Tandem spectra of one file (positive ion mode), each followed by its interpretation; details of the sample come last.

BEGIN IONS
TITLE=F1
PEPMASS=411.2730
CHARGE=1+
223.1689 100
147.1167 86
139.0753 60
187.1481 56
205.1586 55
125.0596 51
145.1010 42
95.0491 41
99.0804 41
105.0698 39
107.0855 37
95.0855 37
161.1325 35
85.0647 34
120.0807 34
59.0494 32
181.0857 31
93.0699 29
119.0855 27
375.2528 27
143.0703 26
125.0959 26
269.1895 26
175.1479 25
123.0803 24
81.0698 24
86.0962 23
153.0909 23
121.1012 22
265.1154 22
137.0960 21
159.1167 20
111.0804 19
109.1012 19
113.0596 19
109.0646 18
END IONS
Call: Losses from the precursor: 2 H2O to 375.2528. Low-mass fragments fit 161.1325 C12H17+, 159.1167 C12H15+, 147.1167 C11H15+, 145.1010 C11H13+, 143.0703 C7H11O3+, 137.0960 C9H13O+, 125.0959 C8H13O+, 125.0596 C7H9O2+, 123.0803 C8H11O+, 121.1012 C9H13+, 120.0807 C8H10N+, 119.0855 C9H11+, 113.0596 C6H9O2+, 111.0804 C7H11O+, 109.1012 C8H13+, 109.0646 C7H9O+, 107.0855 C8H11+, 105.0698 C8H9+, 99.0804 C6H11O+, 95.0855 C7H11+, 95.0491 C6H7O+, 93.0699 C7H9+, 86.0962 C5H12N+, 85.0647 C5H9O+, 81.0698 C6H9+, 59.0494 C3H7O+. It comes off at 4.1 min.

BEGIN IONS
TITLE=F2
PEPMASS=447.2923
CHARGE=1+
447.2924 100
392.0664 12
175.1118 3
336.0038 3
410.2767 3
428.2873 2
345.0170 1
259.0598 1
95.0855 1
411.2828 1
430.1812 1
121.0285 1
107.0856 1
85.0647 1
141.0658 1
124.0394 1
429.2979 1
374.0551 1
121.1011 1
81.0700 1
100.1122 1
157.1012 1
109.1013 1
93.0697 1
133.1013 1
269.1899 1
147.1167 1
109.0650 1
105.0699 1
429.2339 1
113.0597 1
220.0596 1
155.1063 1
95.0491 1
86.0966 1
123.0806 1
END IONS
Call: Low-mass fragments fit 157.1012 C12H13+, 147.1167 C11H15+, 141.0658 C6H9N2O2+, 133.1013 C10H13+, 124.0394 C6H6NO2+, 121.1011 C9H13+, 109.1013 C8H13+, 109.0650 C7H9O+, 107.0856 C8H11+, 100.1122 C6H14N+, 95.0855 C7H11+, 93.0697 C7H9+, 85.0647 C5H9O+, 81.0700 C6H9+. It comes off at 4.5 min.

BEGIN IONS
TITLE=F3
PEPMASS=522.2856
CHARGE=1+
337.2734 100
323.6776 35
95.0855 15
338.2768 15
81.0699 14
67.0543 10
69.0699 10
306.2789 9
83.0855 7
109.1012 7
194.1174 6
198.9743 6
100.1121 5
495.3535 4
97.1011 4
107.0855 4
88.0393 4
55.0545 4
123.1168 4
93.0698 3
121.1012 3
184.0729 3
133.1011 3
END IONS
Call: Low-mass fragments fit 109.1012 C8H13+, 100.1121 C6H14N+, 95.0855 C7H11+, 83.0855 C6H11+, 81.0699 C6H9+, 69.0699 C5H9+, 67.0543 C5H7+. It comes off at 6.0 min.

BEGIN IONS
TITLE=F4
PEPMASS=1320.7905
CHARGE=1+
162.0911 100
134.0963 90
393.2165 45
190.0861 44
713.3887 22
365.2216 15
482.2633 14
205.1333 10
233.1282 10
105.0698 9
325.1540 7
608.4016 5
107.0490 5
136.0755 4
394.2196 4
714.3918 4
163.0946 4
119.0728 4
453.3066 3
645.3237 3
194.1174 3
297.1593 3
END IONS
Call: Low-mass fragments fit 134.0963 C9H12N+, 105.0698 C8H9+. It comes off at 6.0 min.

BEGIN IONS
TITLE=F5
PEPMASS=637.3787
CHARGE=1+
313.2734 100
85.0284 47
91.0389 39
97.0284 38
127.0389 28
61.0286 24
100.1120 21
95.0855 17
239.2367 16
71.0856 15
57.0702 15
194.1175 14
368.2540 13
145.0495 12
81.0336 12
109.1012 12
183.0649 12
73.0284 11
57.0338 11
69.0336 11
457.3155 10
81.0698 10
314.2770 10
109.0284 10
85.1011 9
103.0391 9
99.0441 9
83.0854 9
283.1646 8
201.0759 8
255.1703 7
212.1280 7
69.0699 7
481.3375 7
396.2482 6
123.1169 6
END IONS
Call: Ion formula probably C31H57O13+. It comes off at 6.4 min.
Assigned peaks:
57.0338 C3H5O+
57.0702 C4H9+
61.0286 C2H5O2+
69.0336 C4H5O+
69.0699 C5H9+
71.0856 C5H11+
73.0284 C3H5O2+
81.0336 C5H5O+
81.0698 C6H9+
83.0854 C6H11+
85.0284 C4H5O2+
85.1011 C6H13+
91.0389 C3H7O3+
95.0855 C7H11+
97.0284 C5H5O2+
99.0441 C5H7O2+
103.0391 C4H7O3+
109.0284 C6H5O2+
109.1012 C8H13+
123.1169 C9H15+
127.0389 C6H7O3+
145.0495 C6H9O4+
183.0649 C9H11O4+
201.0759 C9H13O5+
239.2367 C16H31O+
313.2734 C19H37O3+
457.3155 C25H45O7+
481.3375 C24H49O9+

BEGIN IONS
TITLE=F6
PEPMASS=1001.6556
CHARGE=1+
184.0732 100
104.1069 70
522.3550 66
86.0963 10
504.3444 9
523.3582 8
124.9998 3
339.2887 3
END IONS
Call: Low-mass fragments fit 104.1069 C5H14NO+, 86.0963 C5H12N+. It comes off at 6.6 min.

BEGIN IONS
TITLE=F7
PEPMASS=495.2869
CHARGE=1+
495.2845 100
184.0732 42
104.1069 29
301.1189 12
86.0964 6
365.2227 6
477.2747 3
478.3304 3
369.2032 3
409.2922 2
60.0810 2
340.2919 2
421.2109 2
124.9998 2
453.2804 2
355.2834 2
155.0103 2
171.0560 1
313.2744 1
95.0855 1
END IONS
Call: Low-mass fragments fit 104.1069 C5H14NO+, 86.0964 C5H12N+. It comes off at 6.8 min.

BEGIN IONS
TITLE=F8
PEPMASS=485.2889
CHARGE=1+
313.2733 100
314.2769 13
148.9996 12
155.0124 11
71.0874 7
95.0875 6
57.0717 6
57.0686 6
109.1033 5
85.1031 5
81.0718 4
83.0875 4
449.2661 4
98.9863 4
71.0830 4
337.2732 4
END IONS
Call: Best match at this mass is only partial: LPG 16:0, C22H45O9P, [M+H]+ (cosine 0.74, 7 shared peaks). It comes off at 6.9 min.

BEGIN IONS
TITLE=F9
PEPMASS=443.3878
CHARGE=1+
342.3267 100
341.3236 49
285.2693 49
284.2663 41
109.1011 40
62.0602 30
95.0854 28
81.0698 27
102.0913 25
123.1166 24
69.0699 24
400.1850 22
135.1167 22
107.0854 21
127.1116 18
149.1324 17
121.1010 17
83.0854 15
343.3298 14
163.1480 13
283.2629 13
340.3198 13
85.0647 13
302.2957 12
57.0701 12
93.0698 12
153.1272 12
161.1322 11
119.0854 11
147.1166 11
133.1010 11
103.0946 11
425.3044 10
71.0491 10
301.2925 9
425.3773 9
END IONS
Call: Ion formula C30H51O2+; adduct and structure open. It comes off at 7.3 min.
Assigned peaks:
57.0701 C4H9+
69.0699 C5H9+
71.0491 C4H7O+
81.0698 C6H9+
83.0854 C6H11+
85.0647 C5H9O+
93.0698 C7H9+
95.0854 C7H11+
107.0854 C8H11+
109.1011 C8H13+
119.0854 C9H11+
121.1010 C9H13+
123.1166 C9H15+
127.1116 C8H15O+
133.1010 C10H13+
135.1167 C10H15+
147.1166 C11H15+
149.1324 C11H17+
153.1272 C10H17O+
161.1322 C12H17+
163.1480 C12H19+
283.2629 C18H35O2+
302.2957 C22H38+•
425.3773 C30H49O+ (H2O lost)
Candidates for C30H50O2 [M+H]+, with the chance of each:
Betulin, C=C(C)C1CCC2(CO)CCC3(C)C(CCC4C5(C)CCC(O)C(C)(C)C5CCC43C)C12 (0.06)
Dipterocarpol, CC(C)=CCCC(C)(O)C1CCC2(C)C1CCC1C3(C)CCC(=O)C(C)(C)C3CCC12C (0.05)
Cycloart-25-ene-3|A,24-diol, C=C(C)C(O)CCC(C)C1CCC2(C)C3CCC4C(C)(C)C(O)CCC45CC35CCC12C (0.04)
not listed (0.85)

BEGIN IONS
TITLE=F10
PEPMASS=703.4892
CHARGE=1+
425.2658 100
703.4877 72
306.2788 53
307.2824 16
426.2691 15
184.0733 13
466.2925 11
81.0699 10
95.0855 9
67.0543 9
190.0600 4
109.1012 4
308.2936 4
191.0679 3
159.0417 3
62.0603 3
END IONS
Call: Low-mass fragments fit 95.0855 C7H11+, 81.0699 C6H9+, 67.0543 C5H7+. It comes off at 8.7 min.

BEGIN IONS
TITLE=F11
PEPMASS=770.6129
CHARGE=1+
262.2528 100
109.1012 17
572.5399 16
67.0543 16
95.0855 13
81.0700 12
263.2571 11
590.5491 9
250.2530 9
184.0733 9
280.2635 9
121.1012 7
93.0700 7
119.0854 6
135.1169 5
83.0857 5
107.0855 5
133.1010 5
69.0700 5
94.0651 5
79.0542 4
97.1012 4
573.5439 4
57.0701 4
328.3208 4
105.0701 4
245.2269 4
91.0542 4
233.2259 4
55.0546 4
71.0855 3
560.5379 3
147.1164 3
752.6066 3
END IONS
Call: A weak lead: HexCer 38:2;O3, C44H83NO9, [M+H]+. It comes off at 10.5 min.
Assigned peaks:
57.0701 C4H9+
67.0543 C5H7+
69.0700 C5H9+
79.0542 C6H7+
81.0700 C6H9+
83.0857 C6H11+
93.0700 C7H9+
94.0651 C6H8N+
95.0855 C7H11+
97.1012 C7H13+
105.0701 C8H9+
107.0855 C8H11+
109.1012 C8H13+
119.0854 C9H11+
121.1012 C9H13+
133.1010 C10H13+
135.1169 C10H15+
250.2530 C17H32N+
262.2528 C18H32N+
280.2635 C18H34NO+
328.3208 C20H42NO2+
572.5399 C38H70NO2+
590.5491 C38H72NO3+

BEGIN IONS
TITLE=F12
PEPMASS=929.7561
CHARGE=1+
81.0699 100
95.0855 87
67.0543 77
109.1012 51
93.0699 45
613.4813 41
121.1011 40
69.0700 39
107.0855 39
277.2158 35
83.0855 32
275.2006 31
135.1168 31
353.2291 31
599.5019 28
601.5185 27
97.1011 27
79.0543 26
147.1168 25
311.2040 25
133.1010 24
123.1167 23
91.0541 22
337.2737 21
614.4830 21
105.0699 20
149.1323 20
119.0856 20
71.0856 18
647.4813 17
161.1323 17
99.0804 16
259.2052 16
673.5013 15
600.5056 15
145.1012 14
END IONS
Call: Ion formula probably C59H102NaO6+. It comes off at 11.7 min.
Assigned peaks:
67.0543 C5H7+
69.0700 C5H9+
71.0856 C5H11+
79.0543 C6H7+
81.0699 C6H9+
83.0855 C6H11+
91.0541 C7H7+
93.0699 C7H9+
95.0855 C7H11+
97.1011 C7H13+
99.0804 C6H11O+
105.0699 C8H9+
107.0855 C8H11+
109.1012 C8H13+
119.0856 C9H11+
121.1011 C9H13+
123.1167 C9H15+
133.1010 C10H13+
135.1168 C10H15+
145.1012 C11H13+
147.1168 C11H15+
149.1323 C11H17+
161.1323 C12H17+
259.2052 C18H27O+
275.2006 C18H27O2+
277.2158 C18H29O2+
337.2737 C21H37O3+
353.2291 C18H34NaO5+

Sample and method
Source: Alternaria
MS platform: Q Exactive
Study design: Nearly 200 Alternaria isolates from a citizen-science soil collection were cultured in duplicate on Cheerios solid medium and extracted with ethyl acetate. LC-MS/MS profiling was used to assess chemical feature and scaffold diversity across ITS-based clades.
Material: fungal culture extract
Time: 3 weeks
Method: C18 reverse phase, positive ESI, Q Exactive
Extract: ethyl acetate
Dataset: Chemical and Genetic Fungal Diversity
Tags: LCMS, ALTERNARIA
